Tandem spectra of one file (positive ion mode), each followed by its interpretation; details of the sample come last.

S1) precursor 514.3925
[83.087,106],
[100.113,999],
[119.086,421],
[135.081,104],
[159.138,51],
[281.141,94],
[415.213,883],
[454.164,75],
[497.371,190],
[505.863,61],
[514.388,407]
Small ions: 159.138 C9H19O2+, 135.081 C9H11O+, 119.086 C9H11+. RT = 45 s

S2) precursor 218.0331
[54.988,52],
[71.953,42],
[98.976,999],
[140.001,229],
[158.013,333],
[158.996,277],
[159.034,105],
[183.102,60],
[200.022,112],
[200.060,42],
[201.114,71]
Likely calcium adduct ion: CaC6H12NO5+. RT = 6 s

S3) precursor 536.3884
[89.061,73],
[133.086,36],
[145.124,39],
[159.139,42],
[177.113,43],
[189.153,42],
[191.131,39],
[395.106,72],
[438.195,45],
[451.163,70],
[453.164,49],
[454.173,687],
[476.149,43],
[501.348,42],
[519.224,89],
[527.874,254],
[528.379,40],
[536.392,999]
Small ions: 159.139 C9H19O2+, 133.086 C6H13O3+. RT = 43 s

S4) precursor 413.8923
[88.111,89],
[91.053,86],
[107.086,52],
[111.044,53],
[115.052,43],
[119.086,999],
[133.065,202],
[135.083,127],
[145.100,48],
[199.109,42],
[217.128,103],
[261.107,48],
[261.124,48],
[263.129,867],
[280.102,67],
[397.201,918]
Small ions: 119.086 C9H11+, 107.086 C8H11+, 88.111 C5H14N+. RT = 45 s

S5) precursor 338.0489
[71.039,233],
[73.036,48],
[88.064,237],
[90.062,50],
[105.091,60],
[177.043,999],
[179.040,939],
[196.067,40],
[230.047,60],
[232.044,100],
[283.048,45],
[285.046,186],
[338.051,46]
Ranked ion formulas (unconfirmed): C12H18Cl2N3O2S+, score 0.09. Small ions: 105.091 C5H13O2+. RT = 20 s

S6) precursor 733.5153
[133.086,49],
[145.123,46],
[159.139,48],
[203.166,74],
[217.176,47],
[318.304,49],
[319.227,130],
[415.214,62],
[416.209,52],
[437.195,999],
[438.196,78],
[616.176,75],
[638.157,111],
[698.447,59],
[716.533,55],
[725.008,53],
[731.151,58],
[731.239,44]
Ranked ion formulas (unconfirmed): C38H74N2O9P+, score 0.14. RT = 48 s

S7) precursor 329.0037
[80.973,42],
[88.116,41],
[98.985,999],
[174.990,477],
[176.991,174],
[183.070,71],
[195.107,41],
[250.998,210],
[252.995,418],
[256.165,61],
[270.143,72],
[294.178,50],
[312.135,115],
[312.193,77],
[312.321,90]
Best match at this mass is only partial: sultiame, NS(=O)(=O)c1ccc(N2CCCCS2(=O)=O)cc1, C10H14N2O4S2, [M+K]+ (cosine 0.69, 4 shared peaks). RT = 9 s

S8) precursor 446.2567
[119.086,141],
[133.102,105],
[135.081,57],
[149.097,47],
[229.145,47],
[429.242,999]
Small ions: 135.081 C9H11O+, 133.102 C10H13+, 119.086 C9H11+. RT = 45 s

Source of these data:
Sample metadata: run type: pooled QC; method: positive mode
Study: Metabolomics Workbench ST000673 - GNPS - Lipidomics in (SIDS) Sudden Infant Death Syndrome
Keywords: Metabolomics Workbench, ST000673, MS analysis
